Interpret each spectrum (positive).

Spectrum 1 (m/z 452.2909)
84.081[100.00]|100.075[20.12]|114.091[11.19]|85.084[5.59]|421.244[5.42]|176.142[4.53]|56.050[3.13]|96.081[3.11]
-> Ion formula probably C27H38N3O3+. RT 407 s.
Fragment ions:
- 176.142 C12H18N+
- 114.091 C6H12NO+
- 100.075 C5H10NO+
- 84.081 C5H10N+
Ranked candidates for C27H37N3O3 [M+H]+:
- CNC12CN3CCCC(O)C3CC1C(C)(C)C1(C2)C(=O)Nc2c(C(=O)C=C(C)C)cccc21 (in silico) 5%
- CNC12CN3CCCCC3CC1C(C)(C)C1(C2)C(=O)Nc2c(C(=O)C3OC3(C)C)cccc21 (in silico) 5%
- other 90%

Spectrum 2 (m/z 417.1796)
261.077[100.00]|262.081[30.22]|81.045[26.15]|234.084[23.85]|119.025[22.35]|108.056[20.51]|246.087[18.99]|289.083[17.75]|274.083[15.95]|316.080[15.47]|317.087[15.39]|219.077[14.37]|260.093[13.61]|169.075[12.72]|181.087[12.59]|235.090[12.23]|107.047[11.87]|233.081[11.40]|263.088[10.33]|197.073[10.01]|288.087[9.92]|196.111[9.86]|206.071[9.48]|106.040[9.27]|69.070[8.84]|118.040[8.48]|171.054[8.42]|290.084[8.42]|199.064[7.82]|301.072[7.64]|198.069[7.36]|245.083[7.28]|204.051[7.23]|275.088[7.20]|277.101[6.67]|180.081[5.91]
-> Likely metal adduct ion. RT 438 s.

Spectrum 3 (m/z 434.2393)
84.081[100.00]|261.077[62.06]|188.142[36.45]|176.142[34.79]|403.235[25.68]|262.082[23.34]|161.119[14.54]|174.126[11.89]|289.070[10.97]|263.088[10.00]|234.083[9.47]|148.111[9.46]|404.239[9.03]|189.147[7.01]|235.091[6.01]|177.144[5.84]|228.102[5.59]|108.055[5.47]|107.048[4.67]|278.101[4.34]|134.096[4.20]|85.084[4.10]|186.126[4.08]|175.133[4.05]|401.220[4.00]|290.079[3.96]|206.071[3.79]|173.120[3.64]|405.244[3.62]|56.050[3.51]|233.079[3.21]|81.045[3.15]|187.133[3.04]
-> Low-mass fragments fit 84.081 C5H10N+. Often a marker: 84.081 (lysine or pipecolate immonium); isomers are possible. Ranked ion formulas (unconfirmed): C19H37N3O6P+ 0.12. RT 450 s.

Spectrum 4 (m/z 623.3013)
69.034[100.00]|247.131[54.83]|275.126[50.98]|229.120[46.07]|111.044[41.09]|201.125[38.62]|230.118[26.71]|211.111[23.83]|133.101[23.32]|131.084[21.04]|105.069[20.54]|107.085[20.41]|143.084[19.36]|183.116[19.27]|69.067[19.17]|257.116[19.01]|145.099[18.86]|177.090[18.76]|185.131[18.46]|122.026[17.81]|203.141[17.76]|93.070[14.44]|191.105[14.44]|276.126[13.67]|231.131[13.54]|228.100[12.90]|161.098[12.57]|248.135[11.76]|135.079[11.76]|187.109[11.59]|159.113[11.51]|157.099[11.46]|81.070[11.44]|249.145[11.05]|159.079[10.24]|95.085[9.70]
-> Low-mass fragments fit 133.101 C10H13+, 105.069 C8H9+, 93.070 C7H9+, 81.070 C6H9+. Ranked ion formulas (unconfirmed): C30H48NaO12+ 0.12. RT 456 s.

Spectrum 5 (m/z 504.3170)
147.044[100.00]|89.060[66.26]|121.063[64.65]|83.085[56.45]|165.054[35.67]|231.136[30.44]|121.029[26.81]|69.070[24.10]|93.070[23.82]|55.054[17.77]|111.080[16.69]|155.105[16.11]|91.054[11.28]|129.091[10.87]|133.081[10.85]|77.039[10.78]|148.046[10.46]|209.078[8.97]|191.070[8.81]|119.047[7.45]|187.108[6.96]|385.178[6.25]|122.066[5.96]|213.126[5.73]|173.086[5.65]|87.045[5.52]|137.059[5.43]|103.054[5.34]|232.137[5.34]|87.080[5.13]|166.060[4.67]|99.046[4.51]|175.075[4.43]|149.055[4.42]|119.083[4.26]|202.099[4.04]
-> Ion formula probably C25H46NO9+. This spectrum alone may not be enough to confirm it. RT 460 s.
Fragment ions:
- 231.136 C15H19O2+
- 213.126 C15H17O+
- 191.070 C11H11O3+
- 175.075 C11H11O2+
- 165.054 C9H9O3+
- 155.105 C9H15O2+
- 147.044 C9H7O2+
- 137.059 C8H9O2+
- 129.091 C7H13O2+
- 121.029 C7H5O2+
- 111.080 C7H11O+
- 103.054 C8H7+
- 93.070 C7H9+
- 91.054 C7H7+
- 89.060 C4H9O2+
- 87.080 C5H11O+
- 83.085 C6H11+
- 77.039 C6H5+
- 69.070 C5H9+
- 55.054 C4H7+

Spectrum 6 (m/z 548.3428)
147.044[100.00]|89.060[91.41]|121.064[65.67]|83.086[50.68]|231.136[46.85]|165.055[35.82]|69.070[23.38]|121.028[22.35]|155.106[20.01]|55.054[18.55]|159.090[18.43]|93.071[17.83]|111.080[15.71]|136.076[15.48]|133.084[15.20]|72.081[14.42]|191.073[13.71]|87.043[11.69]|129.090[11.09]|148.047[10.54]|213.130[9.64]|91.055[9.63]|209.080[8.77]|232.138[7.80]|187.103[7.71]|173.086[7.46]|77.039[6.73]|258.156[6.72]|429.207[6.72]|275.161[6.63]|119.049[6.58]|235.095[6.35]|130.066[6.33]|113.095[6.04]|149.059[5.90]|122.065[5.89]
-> Low-mass fragments fit 130.066 C9H8N+, 93.071 C7H9+, 91.055 C7H7+, 89.060 C4H9O2+, 87.043 C4H7O2+, 83.086 C6H11+, 77.039 C6H5+, 72.081 C4H10N+, 69.070 C5H9+, 55.054 C4H7+. Often a marker: 89.060 (polyethylene glycol unit); isomers are possible. RT 462 s.

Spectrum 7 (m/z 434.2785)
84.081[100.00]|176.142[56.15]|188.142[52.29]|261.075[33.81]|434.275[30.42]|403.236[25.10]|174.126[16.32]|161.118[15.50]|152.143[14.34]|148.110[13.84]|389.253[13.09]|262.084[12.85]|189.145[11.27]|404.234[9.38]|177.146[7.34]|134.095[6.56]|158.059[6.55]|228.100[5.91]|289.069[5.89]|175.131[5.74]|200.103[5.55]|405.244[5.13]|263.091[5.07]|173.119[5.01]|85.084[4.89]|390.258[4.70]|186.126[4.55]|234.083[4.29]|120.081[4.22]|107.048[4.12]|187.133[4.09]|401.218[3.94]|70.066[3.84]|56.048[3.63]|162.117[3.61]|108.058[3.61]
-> Ion formula probably C27H36N3O2+. RT 469 s.
Fragment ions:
- 434.275 C27H36N3O2+ (precursor)
- 404.234 C25H30N3O2+
- 403.236 C26H31N2O2+
- 188.142 C13H18N+
- 186.126 C13H16N+
- 176.142 C12H18N+
- 174.126 C12H16N+
- 158.059 C10H8NO+
- 152.143 C10H18N+
- 120.081 C8H10N+
- 84.081 C5H10N+
Ranked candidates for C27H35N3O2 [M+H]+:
- CC(C)=CCc1cccc2c1NC(=O)C21CC23CN4CCCCC4(CC2C1(C)C)C(=O)N3 (in silico) 10%
- CC1CCN2CC34CC5(C(=O)Nc6c5ccc5c6CCCC5)C(C)(C)C3CC12C(=O)N4C (in silico) 4%
- other 86%

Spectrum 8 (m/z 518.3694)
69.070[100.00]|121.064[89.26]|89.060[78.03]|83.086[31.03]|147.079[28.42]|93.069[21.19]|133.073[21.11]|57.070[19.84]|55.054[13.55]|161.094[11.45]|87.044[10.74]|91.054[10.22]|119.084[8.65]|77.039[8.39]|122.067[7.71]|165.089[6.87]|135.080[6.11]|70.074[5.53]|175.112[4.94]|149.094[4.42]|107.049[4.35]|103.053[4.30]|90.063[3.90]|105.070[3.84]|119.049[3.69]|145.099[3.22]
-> Low-mass fragments fit 93.069 C7H9+, 91.054 C7H7+, 89.060 C4H9O2+, 87.044 C4H7O2+, 83.086 C6H11+, 77.039 C6H5+, 69.070 C5H9+, 57.070 C4H9+, 55.054 C4H7+. Often a marker: 89.060 (polyethylene glycol unit); isomers are possible. RT 476 s.

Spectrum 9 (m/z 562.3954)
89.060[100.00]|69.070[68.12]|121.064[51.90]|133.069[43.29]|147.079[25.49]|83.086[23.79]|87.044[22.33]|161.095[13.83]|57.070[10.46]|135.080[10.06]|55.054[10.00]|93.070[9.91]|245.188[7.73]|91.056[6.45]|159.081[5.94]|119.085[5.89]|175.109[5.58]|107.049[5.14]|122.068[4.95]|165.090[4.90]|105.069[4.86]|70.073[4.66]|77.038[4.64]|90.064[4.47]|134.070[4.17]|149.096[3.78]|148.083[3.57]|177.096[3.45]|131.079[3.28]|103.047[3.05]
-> Low-mass fragments fit 119.085 C9H11+, 93.070 C7H9+, 89.060 C4H9O2+, 87.044 C4H7O2+, 83.086 C6H11+, 69.070 C5H9+, 57.070 C4H9+, 55.054 C4H7+. Often a marker: 89.060 (polyethylene glycol unit); isomers are possible. RT 483 s.

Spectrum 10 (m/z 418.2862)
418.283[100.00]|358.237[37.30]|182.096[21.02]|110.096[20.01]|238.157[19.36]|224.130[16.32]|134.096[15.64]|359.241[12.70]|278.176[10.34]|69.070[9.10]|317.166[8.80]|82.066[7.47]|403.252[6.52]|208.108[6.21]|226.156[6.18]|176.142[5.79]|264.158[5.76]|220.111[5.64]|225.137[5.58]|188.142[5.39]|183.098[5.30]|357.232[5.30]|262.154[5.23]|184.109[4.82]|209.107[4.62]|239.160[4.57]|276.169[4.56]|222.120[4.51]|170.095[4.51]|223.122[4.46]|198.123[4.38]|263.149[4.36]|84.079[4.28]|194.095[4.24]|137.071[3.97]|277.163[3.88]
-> Low-mass fragments fit 134.096 C9H12N+, 110.096 C7H12N+, 82.066 C5H8N+, 69.070 C5H9+. RT 489 s.

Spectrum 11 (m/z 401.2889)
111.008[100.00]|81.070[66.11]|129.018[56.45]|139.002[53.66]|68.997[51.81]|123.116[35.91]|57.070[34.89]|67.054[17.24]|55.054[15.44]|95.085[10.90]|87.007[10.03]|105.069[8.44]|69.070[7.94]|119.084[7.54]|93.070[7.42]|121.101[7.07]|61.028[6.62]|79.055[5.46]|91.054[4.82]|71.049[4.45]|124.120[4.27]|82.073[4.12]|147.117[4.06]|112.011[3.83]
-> Ion formula probably C22H41O6+. RT 518 s.
Fragment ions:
- 147.117 C11H15+
- 129.018 C5H5O4+
- 123.116 C9H15+
- 121.101 C9H13+
- 119.084 C9H11+
- 111.008 C5H3O3+
- 105.069 C8H9+
- 95.085 C7H11+
- 93.070 C7H9+
- 91.054 C7H7+
- 87.007 C3H3O3+
- 81.070 C6H9+
- 79.055 C6H7+
- 71.049 C4H7O+
- 69.070 C5H9+
- 68.997 C3HO2+
- 67.054 C5H7+
- 61.028 C2H5O2+
- 57.070 C4H9+
- 55.054 C4H7+

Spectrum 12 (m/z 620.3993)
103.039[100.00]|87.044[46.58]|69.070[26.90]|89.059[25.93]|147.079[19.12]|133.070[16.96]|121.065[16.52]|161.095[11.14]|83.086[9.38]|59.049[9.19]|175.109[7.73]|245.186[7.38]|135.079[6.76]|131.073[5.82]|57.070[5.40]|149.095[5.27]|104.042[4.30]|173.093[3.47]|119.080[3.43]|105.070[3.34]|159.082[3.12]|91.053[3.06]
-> Low-mass fragments fit 103.039 C4H7O3+, 89.059 C4H9O2+, 87.044 C4H7O2+, 83.086 C6H11+, 69.070 C5H9+, 59.049 C3H7O+, 57.070 C4H9+. Often a marker: 89.059 (polyethylene glycol unit); isomers are possible. RT 539 s.

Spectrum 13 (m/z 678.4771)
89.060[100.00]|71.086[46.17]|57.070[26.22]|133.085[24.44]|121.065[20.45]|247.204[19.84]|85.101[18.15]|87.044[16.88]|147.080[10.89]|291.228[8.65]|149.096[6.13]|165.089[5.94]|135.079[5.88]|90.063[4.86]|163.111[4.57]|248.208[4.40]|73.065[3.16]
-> Tentatively CC(C)CCCCCCc1ccc(OCCOCCOCCOCCOCCOCCOCCOCCOCCOCCO)cc1 or a related isomer (C35H64O11, [M+NH4]+). Class: Phenol ethers. RT 545 s.
Fragment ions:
- 247.204 C17H27O+
- 163.111 C11H15O+
- 149.096 C10H13O+
- 147.080 C10H11O+
- 135.079 C9H11O+
- 133.085 C6H13O3+
- 121.065 C8H9O+
- 89.060 C4H9O2+
- 87.044 C4H7O2+
- 85.101 C6H13+
- 71.086 C5H11+
- 57.070 C4H9+
Ranked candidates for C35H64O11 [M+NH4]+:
- CCCCCCCCCc1ccc(OCCOCCOCCOCCOCCOCCOCCOCCOCCOCCO)cc1 29%
- CCCCCCC(C)(C)c1ccc(OCCOCCOCCOCCOCCOCCOCCOCCOCCOCCO)cc1 14%
- CC(C)C(C)CC(C)(C)c1ccc(OCCOCCOCCOCCOCCOCCOCCOCCOCCOCCO)cc1 6%
- CC(C)CCCCCCc1ccc(OCCOCCOCCOCCOCCOCCOCCOCCOCCOCCO)cc1 3%
- other 48%

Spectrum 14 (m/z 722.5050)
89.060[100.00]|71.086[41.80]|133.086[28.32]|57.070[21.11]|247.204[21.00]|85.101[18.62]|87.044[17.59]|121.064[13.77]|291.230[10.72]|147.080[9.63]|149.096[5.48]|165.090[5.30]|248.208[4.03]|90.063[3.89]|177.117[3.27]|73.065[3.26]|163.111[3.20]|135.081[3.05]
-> Tentatively CCCCCCCCCc1ccc(OCCOCCOCCOCCOCCOCCOCCOCCOCCOCCOCCO)cc1 or a related isomer (C37H68O12, [M+NH4]+). Class: Phenol ethers. RT 546 s.
Fragment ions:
- 291.230 C19H31O2+
- 247.204 C17H27O+
- 165.090 C10H13O2+
- 149.096 C10H13O+
- 147.080 C10H11O+
- 133.086 C6H13O3+
- 121.064 C8H9O+
- 89.060 C4H9O2+
- 87.044 C4H7O2+
- 85.101 C6H13+
- 71.086 C5H11+
- 57.070 C4H9+
Ranked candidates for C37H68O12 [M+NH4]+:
- CCCCCCCCCc1ccc(OCCOCCOCCOCCOCCOCCOCCOCCOCCOCCOCCO)cc1 37%
- CCCCCCC(C)(C)c1ccc(OCCOCCOCCOCCOCCOCCOCCOCCOCCOCCOCCO)cc1 11%
- CCC(C)CCC(CC)c1ccc(OCCOCCOCCOCCOCCOCCOCCOCCOCCOCCOCCO)cc1 6%
- other 46%

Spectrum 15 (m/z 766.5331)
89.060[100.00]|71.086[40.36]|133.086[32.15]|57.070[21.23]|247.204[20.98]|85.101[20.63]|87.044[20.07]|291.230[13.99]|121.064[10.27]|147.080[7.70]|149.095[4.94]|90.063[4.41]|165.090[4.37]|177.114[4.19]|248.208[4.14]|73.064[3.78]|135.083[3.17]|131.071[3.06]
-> Tentatively CCCCCCCCCc1ccc(OCCOCCOCCOCCOCCOCCOCCOCCOCCOCCOCCOCCO)cc1 or a related isomer (C39H72O13, [M+NH4]+). Class: Phenol ethers. RT 551 s.
Fragment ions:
- 291.230 C19H31O2+
- 247.204 C17H27O+
- 165.090 C10H13O2+
- 149.095 C10H13O+
- 147.080 C10H11O+
- 133.086 C6H13O3+
- 121.064 C8H9O+
- 89.060 C4H9O2+
- 87.044 C4H7O2+
- 85.101 C6H13+
- 71.086 C5H11+
- 57.070 C4H9+
Ranked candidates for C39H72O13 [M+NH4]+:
- CCCCCCCCCc1ccc(OCCOCCOCCOCCOCCOCCOCCOCCOCCOCCOCCOCCO)cc1 34%
- CCCCCCC(C)(C)c1ccc(OCCOCCOCCOCCOCCOCCOCCOCCOCCOCCOCCOCCO)cc1 10%
- CCC(C)CCC(CC)c1ccc(OCCOCCOCCOCCOCCOCCOCCOCCOCCOCCOCCOCCO)cc1 6%
- CCCCC(CCCC)c1ccc(OCCOCCOCCOCCOCCOCCOCCOCCOCCOCCOCCOCCO)cc1 3%
- other 47%

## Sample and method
Study organism: Fungi
Acquired on: 6520B Q-TOF LC/MS
Study design: Fungal extracts were analysed by LC-MS/MS for molecular networking in GNPS, aiming at nonribosomal peptide discovery.
Study: Fungi 20211126 Molecular networking parameters
MassIVE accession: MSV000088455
